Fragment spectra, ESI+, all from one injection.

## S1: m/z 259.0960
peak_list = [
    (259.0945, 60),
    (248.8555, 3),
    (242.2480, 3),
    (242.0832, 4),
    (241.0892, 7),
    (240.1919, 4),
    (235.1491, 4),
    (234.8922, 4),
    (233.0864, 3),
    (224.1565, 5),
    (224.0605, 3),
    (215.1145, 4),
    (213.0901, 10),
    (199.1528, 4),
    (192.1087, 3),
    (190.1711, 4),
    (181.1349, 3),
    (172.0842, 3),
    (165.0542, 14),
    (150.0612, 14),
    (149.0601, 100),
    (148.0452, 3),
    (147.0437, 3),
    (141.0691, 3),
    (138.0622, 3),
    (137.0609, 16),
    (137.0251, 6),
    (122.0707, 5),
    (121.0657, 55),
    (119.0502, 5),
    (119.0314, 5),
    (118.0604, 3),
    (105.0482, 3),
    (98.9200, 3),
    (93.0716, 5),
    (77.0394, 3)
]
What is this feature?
[M+H]+ of C15H14O4; best candidate, uncertain: O-Desmethylangolensin, CC(C(=O)c1ccc(O)cc1O)c1ccc(O)cc1. This scan alone may not settle the call. tR 262 s.
Assigned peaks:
- m/z 259.0945 C15H15O4+ (precursor)
- m/z 213.0901 C14H13O2+ (CH2O2 lost)
- m/z 165.0542 C9H9O3+ (C6H6O lost)
- m/z 149.0601 C9H9O2+
- m/z 137.0609 C8H9O2+
- m/z 121.0657 C8H9O+
- m/z 119.0502 C8H7O+
Possible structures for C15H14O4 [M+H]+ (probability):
- O-Desmethylangolensin, CC(C(=O)c1ccc(O)cc1O)c1ccc(O)cc1, p=0.52
- none of these, p=0.48

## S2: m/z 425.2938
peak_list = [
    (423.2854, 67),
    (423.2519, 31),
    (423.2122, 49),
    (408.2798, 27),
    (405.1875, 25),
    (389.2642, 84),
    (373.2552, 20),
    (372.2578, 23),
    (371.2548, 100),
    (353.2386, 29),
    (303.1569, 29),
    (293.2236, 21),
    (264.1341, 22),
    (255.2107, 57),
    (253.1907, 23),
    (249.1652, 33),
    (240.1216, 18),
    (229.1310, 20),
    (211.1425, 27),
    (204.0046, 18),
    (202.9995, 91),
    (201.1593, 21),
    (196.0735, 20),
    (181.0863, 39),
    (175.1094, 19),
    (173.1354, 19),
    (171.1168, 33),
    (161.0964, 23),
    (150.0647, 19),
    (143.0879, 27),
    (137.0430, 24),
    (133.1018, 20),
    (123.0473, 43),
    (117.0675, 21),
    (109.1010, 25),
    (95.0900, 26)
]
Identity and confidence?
By mass alone: 171.1168 C13H15+, 133.1018 C10H13+, 109.1010 C8H13+. No formula scored well. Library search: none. tR 256 s.

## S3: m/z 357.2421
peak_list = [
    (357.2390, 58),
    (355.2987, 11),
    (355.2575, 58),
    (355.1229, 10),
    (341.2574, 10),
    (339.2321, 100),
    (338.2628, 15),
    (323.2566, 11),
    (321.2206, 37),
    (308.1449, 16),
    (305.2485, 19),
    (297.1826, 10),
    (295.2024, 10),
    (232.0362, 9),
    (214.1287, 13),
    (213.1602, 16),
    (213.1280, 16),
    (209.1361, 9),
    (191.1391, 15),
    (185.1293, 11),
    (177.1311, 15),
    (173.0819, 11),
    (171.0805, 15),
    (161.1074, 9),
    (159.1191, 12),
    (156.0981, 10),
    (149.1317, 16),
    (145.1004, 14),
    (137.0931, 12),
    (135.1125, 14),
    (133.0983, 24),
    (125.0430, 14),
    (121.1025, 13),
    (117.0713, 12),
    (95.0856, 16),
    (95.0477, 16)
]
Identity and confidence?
Mass differences fit H2O to 339.2321, 2 H2O to 321.2206. By mass alone: 95.0856 C7H11+. No formula scored well. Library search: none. tR 259 s.

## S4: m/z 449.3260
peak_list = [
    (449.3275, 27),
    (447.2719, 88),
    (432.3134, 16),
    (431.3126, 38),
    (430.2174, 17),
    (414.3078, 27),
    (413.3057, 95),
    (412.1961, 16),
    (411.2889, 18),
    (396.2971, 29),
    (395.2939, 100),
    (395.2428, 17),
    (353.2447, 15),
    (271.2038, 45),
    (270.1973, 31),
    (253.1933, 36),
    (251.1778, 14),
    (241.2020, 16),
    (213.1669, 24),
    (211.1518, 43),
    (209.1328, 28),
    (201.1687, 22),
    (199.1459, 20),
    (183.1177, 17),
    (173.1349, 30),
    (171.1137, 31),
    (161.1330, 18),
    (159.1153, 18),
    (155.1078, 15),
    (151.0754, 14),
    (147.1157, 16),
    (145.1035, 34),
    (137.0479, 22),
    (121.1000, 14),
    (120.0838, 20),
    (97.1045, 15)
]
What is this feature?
Composition C27H45O5+; not identified further. tR 254 s.

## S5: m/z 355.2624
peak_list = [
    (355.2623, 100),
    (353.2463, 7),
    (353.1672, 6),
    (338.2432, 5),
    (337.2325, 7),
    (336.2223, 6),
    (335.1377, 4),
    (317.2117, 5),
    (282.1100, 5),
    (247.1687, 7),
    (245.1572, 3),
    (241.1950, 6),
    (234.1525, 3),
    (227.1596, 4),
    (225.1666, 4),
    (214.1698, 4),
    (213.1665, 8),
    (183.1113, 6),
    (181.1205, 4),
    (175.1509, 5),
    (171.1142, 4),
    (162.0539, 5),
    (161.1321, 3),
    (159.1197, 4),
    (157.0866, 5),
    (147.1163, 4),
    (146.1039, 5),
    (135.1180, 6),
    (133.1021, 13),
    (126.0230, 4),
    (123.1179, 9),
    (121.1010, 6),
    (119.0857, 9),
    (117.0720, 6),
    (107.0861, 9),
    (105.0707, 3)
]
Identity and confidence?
Best ion formula, uncertain: C24H35O2+. tR 262 s.

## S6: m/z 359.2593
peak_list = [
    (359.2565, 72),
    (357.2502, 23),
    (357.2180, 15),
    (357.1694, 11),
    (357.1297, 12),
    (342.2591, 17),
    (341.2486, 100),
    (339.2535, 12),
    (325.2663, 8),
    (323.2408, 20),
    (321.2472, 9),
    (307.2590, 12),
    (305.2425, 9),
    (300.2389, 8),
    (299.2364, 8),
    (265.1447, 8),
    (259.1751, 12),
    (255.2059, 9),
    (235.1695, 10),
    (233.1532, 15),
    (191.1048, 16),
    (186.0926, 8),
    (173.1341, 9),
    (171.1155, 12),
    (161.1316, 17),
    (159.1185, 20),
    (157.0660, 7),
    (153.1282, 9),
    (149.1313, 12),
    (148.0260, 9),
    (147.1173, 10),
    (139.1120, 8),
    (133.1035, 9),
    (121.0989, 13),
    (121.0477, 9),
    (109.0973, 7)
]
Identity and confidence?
Composition C23H35O3+; not identified further. tR 251 s.

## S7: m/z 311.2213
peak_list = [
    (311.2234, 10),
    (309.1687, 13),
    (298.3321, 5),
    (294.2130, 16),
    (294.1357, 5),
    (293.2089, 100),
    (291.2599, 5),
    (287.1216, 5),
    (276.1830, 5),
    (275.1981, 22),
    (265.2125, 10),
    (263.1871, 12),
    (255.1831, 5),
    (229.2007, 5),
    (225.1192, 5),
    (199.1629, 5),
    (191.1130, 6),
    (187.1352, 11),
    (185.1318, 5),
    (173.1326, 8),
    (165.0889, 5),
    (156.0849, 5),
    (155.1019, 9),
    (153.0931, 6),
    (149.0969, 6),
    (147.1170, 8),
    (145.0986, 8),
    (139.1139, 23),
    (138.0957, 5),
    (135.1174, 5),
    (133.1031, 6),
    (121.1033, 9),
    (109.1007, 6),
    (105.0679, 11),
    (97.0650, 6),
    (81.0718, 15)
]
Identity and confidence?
C18H31O4+; most likely C18H30O4 as [M+H]+. No structure assigned. tR 261 s.

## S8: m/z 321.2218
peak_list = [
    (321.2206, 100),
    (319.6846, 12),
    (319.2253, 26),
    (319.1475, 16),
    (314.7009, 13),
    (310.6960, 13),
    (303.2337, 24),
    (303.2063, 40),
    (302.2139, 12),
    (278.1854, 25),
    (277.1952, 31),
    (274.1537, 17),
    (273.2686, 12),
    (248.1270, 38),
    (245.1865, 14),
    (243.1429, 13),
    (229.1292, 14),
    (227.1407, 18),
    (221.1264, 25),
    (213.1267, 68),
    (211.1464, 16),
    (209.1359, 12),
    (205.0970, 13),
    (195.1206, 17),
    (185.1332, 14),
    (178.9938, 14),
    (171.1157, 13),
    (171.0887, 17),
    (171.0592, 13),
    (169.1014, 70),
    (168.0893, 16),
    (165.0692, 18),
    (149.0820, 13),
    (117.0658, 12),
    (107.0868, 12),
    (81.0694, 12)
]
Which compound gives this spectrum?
Best ion formula, uncertain: C23H29O+. Some main peaks are unassigned, so the spectrum may be mixed. tR 258 s.

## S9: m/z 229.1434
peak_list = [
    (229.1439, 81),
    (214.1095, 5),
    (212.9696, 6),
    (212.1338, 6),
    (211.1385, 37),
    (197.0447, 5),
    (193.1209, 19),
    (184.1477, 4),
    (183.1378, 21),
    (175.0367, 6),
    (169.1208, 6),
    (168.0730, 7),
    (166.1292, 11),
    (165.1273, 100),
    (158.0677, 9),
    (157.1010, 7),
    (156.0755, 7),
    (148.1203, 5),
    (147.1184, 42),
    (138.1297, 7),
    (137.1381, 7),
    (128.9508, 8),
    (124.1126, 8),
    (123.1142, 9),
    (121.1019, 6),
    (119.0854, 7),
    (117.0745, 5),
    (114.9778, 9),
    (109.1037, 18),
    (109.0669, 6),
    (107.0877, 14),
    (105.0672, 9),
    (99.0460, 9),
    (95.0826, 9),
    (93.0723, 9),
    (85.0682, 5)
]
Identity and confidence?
C12H21O4+; most likely C12H20O4 as [M+H]+. No structure assigned. tR 250 s.
Assigned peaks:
- m/z 229.1439 C12H21O4+ (precursor)
- m/z 193.1209 C12H17O2+ (2 H2O lost)
- m/z 183.1378 C11H19O2+ (CH2O2 lost)
- m/z 165.1273 C11H17O+ (CH2O2 + H2O lost)
- m/z 157.1010 C12H13+ (H8O4 lost)
- m/z 121.1019 C9H13+
- m/z 119.0854 C9H11+

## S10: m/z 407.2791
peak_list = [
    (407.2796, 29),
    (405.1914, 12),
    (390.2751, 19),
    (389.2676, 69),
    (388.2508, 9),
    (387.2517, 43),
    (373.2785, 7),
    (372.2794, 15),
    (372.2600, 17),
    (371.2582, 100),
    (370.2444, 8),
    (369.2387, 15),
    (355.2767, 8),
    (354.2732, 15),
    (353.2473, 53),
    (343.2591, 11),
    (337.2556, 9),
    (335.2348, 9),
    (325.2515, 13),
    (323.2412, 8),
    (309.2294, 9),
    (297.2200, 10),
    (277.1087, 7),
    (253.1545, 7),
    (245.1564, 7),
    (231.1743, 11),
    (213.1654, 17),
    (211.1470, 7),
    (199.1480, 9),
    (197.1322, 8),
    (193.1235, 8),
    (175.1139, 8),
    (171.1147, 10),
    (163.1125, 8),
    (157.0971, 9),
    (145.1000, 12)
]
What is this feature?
C24H39O5+; most likely C24H38O5 as [M+H]+. No structure assigned. tR 253 s.
Assigned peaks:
- m/z 407.2796 C24H39O5+ (precursor)
- m/z 390.2751 C24H38O4+•
- m/z 389.2676 C24H37O4+ (H2O lost)
- m/z 371.2582 C24H35O3+ (2 H2O lost)
- m/z 353.2473 C24H33O2+ (3 H2O lost)
- m/z 335.2348 C24H31O+ (H8O4 lost)
- m/z 325.2515 C23H33O+ (CH6O4 lost)
- m/z 297.2200 C21H29O+
- m/z 231.1743 C16H23O+
- m/z 213.1654 C16H21+
- m/z 211.1470 C16H19+
- m/z 199.1480 C15H19+
- m/z 197.1322 C15H17+
- m/z 193.1235 C12H17O2+
- m/z 163.1125 C11H15O+
- m/z 145.1000 C11H13+

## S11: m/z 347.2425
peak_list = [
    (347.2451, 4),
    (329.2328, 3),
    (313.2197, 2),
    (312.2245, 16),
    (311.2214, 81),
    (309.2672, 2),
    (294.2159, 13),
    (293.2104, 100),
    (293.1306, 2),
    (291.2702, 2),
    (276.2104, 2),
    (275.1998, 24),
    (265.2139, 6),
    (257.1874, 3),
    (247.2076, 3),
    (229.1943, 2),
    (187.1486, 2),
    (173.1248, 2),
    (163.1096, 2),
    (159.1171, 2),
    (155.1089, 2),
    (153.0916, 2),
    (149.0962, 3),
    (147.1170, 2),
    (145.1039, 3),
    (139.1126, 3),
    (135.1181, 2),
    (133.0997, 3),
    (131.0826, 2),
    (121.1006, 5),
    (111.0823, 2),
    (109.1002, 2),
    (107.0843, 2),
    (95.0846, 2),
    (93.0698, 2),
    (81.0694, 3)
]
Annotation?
C18H35O6+; most likely C18H34O6 as [M+H]+. No structure assigned. tR 259 s.
Assigned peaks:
- m/z 347.2451 C18H35O6+ (precursor)
- m/z 311.2214 C18H31O4+ (2 H2O lost)
- m/z 293.2104 C18H29O3+ (3 H2O lost)
- m/z 275.1998 C18H27O2+ (H8O4 lost)
- m/z 121.1006 C9H13+
Possible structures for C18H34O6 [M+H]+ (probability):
- Phloionic acid, O=C(O)CCCCCCCC(O)C(O)CCCCCCCC(=O)O, p=0.30
- none of these, p=0.70

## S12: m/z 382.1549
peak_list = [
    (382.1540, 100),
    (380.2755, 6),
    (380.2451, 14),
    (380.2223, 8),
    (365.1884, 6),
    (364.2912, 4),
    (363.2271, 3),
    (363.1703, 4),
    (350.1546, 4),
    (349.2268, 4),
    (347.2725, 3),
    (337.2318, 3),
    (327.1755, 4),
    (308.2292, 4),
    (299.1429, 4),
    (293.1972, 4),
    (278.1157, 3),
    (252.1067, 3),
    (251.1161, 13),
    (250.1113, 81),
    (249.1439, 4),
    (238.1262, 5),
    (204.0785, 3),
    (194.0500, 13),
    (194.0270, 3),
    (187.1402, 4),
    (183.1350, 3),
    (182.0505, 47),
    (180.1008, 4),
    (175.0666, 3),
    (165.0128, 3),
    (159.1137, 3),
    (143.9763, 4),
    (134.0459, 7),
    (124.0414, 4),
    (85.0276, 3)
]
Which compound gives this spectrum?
[M+H]+ of C16H23N5O4S, probably CSc1nc(NCC=C(C)C)c2ncn(C3OC(CO)C(O)C3O)c2n1. tR 257 s.
Assigned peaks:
- m/z 382.1540 C16H24N5O4S+ (precursor)
- m/z 299.1429 C14H23N2O3S+ (C2HN3O lost)
- m/z 238.1262 C13H20NOS+
- m/z 194.0500 C7H8N5S+
- m/z 165.0128 C7H5N2OS+
- m/z 85.0276 C4H5O2+
Possible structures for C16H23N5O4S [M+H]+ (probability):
- CSc1nc(NCC=C(C)C)c2ncn(C3OC(CO)C(O)C3O)c2n1, p=0.71
- none of these, p=0.29

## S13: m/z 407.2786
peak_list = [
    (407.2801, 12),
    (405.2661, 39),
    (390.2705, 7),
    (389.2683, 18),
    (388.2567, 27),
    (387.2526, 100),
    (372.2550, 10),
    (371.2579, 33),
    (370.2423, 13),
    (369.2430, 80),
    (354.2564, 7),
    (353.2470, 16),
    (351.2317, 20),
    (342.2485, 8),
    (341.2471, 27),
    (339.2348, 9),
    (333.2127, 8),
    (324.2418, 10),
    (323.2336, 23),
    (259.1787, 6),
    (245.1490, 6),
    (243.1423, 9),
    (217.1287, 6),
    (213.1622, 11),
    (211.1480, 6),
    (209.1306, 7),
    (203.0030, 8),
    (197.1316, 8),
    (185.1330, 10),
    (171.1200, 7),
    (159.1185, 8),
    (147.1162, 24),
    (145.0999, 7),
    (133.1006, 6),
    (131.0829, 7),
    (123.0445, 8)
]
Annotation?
Composition C24H39O5+; not identified further. tR 255 s.

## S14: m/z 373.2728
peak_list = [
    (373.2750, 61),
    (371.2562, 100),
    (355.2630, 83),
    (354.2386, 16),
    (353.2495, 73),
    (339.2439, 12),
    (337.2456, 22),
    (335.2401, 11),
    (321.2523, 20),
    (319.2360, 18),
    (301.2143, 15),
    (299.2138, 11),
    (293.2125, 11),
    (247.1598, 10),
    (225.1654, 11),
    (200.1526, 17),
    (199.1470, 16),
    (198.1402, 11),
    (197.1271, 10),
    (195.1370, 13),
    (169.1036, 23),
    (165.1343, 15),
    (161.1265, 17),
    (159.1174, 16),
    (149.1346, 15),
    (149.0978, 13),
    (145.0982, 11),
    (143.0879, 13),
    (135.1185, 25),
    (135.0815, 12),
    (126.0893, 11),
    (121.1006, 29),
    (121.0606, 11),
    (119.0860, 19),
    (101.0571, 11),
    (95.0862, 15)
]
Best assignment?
Best ion formula, uncertain: C24H37O3+. tR 254 s.

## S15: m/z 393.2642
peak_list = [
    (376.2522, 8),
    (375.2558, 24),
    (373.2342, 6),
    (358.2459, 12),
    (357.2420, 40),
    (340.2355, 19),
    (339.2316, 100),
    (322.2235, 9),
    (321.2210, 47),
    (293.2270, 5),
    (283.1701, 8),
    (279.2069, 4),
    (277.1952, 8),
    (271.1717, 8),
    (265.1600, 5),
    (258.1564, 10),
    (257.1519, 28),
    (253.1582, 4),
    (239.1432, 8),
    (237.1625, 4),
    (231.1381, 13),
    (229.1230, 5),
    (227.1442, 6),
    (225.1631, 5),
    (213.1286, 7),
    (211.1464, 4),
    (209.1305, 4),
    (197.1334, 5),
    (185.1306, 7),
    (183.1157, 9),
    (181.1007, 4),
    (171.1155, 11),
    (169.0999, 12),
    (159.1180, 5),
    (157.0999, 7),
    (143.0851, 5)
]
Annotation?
Tentatively CC(CC(=O)O)C1CCC2C3C(=O)CC4CC(O)CCC4(C)C3CC(O)C12C or a related isomer (C23H36O5, [M+H]+). Likely class: Steroids and steroid derivatives. tR 256 s.
Assigned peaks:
- m/z 375.2558 C23H35O4+ (H2O lost)
- m/z 357.2420 C23H33O3+ (2 H2O lost)
- m/z 339.2316 C23H31O2+ (3 H2O lost)
- m/z 321.2210 C23H29O+ (H8O4 lost)
- m/z 293.2270 C22H29+
- m/z 277.1952 C21H25+
- m/z 231.1381 C15H19O2+
- m/z 213.1286 C15H17O+
- m/z 197.1334 C15H17+
- m/z 183.1157 C14H15+
- m/z 181.1007 C14H13+
- m/z 171.1155 C13H15+
- m/z 169.0999 C13H13+
- m/z 159.1180 C12H15+
- m/z 157.0999 C12H13+
- m/z 143.0851 C11H11+
Possible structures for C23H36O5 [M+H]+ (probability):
- CC(CC(=O)O)C1CCC2C3C(=O)CC4CC(O)CCC4(C)C3CC(O)C12C, p=0.40
- 20,22-dihydrodigoxigenin, CC12CCC(O)CC1CCC1C2CC(O)C2(C)C(C3COC(=O)C3)CCC12O, p=0.06
- none of these, p=0.54

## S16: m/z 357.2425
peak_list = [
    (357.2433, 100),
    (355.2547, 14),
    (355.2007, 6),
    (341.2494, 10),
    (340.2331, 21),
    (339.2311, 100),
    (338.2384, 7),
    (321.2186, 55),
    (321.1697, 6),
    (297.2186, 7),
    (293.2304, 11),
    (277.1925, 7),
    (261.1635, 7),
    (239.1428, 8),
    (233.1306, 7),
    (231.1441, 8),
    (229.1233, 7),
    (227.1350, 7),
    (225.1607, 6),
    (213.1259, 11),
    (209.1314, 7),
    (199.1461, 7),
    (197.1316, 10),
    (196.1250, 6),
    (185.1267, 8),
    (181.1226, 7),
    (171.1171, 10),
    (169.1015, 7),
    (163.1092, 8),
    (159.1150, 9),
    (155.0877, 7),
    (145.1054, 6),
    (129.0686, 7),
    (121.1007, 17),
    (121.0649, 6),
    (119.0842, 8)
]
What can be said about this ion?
C23H33O3+; most likely C23H32O3 as [M+H]+. No structure assigned. Likely class: Steroids and steroid derivatives. tR 257 s.
Assigned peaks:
- m/z 357.2433 C23H33O3+ (precursor)
- m/z 339.2311 C23H31O2+ (H2O lost)
- m/z 261.1635 C20H21+ (C3H12O3 lost)
- m/z 239.1428 C17H19O+
- m/z 229.1233 C15H17O2+
- m/z 213.1259 C15H17O+
- m/z 209.1314 C16H17+
- m/z 197.1316 C15H17+
- m/z 181.1226 C11H17O2+
- m/z 171.1171 C13H15+
- m/z 169.1015 C13H13+
- m/z 129.0686 C10H9+
- m/z 121.1007 C9H13+
- m/z 121.0649 C8H9O+

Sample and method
Organism: Mus musculus
Mass spectrometer: maXis
Preparation in this study: Tissue and biofluid extracts analysed by LC-MS/MS on a Bruker maXis qTOF; dilution series and pooled mixes included as quality controls.
Treatment: poly I:C, Streptococcus
Material: cecum
Title: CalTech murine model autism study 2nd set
